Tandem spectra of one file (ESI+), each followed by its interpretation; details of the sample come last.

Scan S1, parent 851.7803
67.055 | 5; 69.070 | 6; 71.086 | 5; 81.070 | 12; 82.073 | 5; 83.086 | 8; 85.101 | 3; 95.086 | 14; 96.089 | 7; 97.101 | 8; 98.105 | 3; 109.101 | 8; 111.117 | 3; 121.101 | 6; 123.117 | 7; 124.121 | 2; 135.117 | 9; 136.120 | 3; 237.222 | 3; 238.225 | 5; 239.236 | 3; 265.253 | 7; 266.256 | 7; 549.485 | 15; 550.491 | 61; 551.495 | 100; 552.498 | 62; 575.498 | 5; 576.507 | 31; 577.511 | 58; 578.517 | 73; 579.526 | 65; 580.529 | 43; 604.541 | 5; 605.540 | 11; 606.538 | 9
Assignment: Ion formula C52H103N2O6+; adduct and structure open. This ion alone may not settle the call.

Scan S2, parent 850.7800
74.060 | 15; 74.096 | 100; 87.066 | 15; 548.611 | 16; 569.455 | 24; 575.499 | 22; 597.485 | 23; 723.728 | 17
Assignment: Fragments with one fitting formula: 74.096 C4H12N+, 74.060 C3H8NO+.

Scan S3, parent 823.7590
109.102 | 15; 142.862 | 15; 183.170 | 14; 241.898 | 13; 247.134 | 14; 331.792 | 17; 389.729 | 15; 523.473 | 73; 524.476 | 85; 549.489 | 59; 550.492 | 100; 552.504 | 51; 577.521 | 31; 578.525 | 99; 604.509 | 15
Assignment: Ion formula C51H100NO6+; adduct and structure open. What was isolated is the M+1 isotope of that ion.

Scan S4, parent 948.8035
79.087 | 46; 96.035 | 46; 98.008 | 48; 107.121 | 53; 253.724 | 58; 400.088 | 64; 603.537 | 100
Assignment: Tentative composition C61H106NO6+.

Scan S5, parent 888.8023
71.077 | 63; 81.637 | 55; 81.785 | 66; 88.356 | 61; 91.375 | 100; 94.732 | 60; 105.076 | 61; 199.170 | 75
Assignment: Tentative composition C56H106NO6+. Much of the strong signal is not assigned to this ion.

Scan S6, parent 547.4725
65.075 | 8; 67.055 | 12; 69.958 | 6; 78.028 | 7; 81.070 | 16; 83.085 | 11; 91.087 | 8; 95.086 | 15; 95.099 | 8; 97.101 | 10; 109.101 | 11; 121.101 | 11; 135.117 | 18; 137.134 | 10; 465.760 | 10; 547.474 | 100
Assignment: Fragments: 135.117 C10H15+, 95.086 C7H11+, 81.070 C6H9+, 67.055 C5H7+. Tentative composition C35H63O4+.

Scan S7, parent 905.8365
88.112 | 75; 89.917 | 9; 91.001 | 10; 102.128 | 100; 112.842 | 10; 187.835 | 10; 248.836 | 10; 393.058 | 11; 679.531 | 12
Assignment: Tentative composition C57H110NO6+. What was isolated is the M+1 isotope of that ion.

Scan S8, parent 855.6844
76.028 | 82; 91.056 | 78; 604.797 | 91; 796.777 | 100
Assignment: Ion formula C52H96KO6+; adduct and structure open. This ion alone may not settle the call. Much of the strong signal is not assigned to this ion.

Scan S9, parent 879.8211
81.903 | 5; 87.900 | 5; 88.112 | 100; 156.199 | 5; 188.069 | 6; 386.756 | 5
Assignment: Tentative composition C55H108NO6+. What was isolated is the M+1 isotope of that ion.

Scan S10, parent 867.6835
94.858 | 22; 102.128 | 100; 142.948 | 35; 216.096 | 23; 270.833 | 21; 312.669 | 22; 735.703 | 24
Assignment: Ion formula C53H96KO6+; adduct and structure open. This ion alone may not settle the call. Much of the strong signal is not assigned to this ion.

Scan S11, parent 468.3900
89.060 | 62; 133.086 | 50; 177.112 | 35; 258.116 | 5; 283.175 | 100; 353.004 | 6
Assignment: Likely formula C24H50O7 ([M+NH4]+, ion C24H54NO7+).
Ranked candidates for C24H50O7 [M+NH4]+: Hexaethylene glycol monododecyl ether, CCCCCCCCCCCCOCCOCCOCCOCCOCCOCCO, p=0.15 | CCCCCCCCCCC(C)OCCOCCOCCOCCOCCOCCO (in silico), p=0.05 | CCCCCCCC(CCCC)OCCOCCOCCOCCOCCOCCO, p=0.04 | something else, p=0.76

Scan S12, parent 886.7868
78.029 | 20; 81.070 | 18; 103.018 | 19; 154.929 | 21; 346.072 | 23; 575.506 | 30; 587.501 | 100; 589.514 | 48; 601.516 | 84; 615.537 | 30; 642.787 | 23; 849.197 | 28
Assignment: Main product ions: 615.537 C40H71O4+, 587.501 C38H67O4+, 575.506 C37H67O4+, 81.070 C6H9+. Ion formula C56H104NO6+; adduct and structure open.

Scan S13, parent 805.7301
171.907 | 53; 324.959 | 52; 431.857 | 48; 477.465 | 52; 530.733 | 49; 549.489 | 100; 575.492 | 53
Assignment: Fragment formulas: 549.489 C35H65O4+, 477.465 C32H61O2+. Likely formula C51H96O6 ([M+H]+, ion C51H97O6+). Much of the strong signal is not assigned to this ion.

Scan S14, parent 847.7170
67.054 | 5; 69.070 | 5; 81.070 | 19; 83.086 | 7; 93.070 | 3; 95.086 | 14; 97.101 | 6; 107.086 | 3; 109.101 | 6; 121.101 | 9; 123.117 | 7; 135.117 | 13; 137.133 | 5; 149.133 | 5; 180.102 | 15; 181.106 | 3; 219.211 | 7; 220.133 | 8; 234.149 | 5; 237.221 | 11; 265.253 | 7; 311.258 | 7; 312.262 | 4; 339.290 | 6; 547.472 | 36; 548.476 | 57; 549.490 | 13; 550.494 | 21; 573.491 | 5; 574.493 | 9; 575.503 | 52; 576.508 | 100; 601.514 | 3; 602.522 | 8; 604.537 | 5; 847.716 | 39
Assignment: Fragments with one fitting formula: 135.117 C10H15+, 95.086 C7H11+, 81.070 C6H9+.

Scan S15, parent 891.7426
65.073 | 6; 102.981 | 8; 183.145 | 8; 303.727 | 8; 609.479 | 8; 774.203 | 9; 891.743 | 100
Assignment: Ion formula C56H100NaO6+; adduct and structure open. This ion alone may not settle the call.

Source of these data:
Sample origin: Homo sapiens
Instrument: Thermo Q Exactive Orbitrap
Genotype: wild type control
Strain: 22Rv1
Material: prostate cancer cells
Extract: butanol-methanol 1:1
Run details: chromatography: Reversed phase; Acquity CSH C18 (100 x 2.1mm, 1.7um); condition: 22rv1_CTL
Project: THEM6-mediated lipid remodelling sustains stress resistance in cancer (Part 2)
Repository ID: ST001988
